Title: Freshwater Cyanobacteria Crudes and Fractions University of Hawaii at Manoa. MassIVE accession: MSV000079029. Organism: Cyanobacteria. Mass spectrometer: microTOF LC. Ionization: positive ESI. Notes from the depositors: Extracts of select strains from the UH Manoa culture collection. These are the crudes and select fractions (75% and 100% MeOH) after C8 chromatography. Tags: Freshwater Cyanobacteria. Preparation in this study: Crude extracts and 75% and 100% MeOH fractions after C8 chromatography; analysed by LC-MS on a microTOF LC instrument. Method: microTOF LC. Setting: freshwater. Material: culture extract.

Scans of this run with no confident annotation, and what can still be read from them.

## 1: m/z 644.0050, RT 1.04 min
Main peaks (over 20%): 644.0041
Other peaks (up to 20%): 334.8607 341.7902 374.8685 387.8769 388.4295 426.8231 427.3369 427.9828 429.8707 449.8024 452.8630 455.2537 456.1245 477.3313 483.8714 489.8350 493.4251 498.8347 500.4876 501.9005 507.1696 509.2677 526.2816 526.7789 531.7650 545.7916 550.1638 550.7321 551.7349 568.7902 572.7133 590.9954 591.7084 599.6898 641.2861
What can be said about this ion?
Reads as inorganic or metal-containing ion. (p = 0.65)

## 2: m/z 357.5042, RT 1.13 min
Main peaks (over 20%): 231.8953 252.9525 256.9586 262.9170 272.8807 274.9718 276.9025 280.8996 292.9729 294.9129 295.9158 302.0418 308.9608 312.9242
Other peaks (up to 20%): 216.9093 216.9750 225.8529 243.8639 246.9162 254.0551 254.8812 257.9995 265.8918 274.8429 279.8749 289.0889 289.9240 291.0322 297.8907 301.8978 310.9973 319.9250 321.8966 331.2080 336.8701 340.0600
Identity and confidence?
Reads as inorganic or metal-containing ion. (p = 0.65)

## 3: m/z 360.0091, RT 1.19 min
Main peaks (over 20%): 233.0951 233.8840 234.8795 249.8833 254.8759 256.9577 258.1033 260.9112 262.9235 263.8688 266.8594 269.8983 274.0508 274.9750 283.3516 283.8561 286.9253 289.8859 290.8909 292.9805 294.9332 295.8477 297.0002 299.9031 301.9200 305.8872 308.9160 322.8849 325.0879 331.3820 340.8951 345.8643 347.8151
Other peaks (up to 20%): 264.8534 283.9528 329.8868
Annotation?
Reads as inorganic or metal-containing ion. (p = 0.65)

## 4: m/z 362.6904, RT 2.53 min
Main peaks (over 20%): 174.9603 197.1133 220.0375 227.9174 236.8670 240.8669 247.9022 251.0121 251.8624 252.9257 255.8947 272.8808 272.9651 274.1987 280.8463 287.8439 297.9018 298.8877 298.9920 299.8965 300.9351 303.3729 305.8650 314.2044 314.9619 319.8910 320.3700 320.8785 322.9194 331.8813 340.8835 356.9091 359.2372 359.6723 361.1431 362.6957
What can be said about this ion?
Reads as inorganic or metal-containing ion. (p = 0.65)

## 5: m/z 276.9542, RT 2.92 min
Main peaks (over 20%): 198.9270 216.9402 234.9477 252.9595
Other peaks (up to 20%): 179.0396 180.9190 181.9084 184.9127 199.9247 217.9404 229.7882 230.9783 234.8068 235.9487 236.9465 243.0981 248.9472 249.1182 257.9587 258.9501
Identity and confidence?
Reads as inorganic or metal-containing ion. (p = 0.80)

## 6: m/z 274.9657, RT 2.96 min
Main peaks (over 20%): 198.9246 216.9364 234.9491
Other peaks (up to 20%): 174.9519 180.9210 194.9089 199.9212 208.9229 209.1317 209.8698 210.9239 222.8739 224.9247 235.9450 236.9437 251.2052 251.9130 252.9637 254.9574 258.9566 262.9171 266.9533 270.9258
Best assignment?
Reads as inorganic or metal-containing ion. (p = 0.65)

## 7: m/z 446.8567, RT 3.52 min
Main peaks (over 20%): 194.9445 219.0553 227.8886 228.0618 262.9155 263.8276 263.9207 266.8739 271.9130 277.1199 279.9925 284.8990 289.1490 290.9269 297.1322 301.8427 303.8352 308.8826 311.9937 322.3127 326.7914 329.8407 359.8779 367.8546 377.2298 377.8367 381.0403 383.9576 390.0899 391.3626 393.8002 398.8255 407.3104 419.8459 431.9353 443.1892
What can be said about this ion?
Reads as inorganic or metal-containing ion. (p = 0.65)

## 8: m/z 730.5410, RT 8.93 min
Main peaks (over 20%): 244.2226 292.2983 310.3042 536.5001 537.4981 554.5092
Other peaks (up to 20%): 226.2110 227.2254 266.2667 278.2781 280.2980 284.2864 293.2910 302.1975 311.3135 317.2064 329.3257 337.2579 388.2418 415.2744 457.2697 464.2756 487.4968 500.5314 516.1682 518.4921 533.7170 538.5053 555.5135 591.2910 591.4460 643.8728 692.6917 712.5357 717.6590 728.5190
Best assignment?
The ion is C40H76NO10+.

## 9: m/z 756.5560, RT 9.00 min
Main peaks (over 20%): 292.2992 [C20H38N+] 310.3081 562.5104 [C40H66O+•] 563.5168 580.5234 581.5280
Other peaks (up to 20%): 184.0731 236.1419 266.2875 270.2445 280.3022 288.1472 293.3069 294.2965 311.3094 394.2815 446.2816 514.4935 544.4929 [C32H66NO5+] 546.4929 559.0821 564.5232 585.4442 586.4395 591.3970 612.3546 654.7720 681.4633 685.4462 695.5131 725.0037 733.0759 738.5336 741.4412 753.5181 754.5130
Which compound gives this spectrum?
Tentative composition C42H78NO10+. (p = 0.58).
Candidates for C42H77NO10 [M+H]+, with the chance of each: CCCCC=CCCCCCCCCC(O)C(=O)NC(COC1OC(C(=O)O)C(O)C(O)C1O)C(O)CCCCCCCCCC=CCCCCCC (0.38); other (0.62)

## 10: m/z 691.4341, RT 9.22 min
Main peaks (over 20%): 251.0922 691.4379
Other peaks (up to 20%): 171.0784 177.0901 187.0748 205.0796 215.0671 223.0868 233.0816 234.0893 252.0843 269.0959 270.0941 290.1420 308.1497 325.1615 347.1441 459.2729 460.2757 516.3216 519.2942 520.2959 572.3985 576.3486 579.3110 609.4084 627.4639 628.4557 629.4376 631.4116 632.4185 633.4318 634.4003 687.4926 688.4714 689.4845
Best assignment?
Ion C37H64NaO10+, likely [M+Na]+ of C37H64O10; structure open.

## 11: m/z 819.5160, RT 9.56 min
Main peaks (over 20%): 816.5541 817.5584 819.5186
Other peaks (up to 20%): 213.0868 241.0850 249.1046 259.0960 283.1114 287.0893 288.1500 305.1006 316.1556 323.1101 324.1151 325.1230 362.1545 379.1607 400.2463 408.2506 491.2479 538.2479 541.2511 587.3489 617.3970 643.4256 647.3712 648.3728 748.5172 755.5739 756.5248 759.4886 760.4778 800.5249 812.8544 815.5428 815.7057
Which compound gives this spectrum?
Tentative composition C44H77NaO10P+.

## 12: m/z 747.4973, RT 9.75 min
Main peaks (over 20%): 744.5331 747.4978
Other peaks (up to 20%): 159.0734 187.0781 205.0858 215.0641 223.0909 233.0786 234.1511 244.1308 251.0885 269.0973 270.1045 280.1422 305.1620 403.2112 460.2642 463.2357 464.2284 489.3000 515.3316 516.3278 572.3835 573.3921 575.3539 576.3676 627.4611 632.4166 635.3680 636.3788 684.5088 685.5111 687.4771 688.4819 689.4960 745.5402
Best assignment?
Tentative composition C41H72NaO10+.

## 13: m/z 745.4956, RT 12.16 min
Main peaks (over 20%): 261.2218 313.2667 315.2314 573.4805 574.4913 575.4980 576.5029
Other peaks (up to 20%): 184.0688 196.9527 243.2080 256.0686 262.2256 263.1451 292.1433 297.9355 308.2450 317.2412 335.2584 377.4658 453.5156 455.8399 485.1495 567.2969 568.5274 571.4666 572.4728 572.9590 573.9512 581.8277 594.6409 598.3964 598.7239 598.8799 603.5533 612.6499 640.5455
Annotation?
Tentative composition C40H74O10P+.

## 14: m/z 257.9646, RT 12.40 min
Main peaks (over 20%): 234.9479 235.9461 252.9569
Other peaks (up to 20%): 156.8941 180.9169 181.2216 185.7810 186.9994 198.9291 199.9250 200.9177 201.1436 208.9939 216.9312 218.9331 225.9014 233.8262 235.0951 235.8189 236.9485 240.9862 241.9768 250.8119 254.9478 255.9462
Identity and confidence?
Reads as inorganic or metal-containing ion. (p = 0.65)

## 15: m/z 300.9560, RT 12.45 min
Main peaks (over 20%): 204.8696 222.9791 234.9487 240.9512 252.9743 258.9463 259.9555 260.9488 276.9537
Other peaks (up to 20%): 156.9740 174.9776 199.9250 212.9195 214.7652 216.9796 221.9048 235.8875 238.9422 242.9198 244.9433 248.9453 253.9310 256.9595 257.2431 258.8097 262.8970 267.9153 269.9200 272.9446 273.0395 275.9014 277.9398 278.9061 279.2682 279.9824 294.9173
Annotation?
Reads as inorganic or metal-containing ion. (p = 0.65)

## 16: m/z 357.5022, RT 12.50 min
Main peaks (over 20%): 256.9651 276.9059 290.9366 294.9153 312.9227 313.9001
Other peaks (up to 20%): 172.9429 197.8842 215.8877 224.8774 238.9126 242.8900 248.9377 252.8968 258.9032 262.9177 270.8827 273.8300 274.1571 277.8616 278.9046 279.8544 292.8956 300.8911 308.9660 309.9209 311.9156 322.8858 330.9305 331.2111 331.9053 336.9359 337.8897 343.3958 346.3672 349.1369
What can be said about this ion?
Reads as inorganic or metal-containing ion. (p = 0.65)
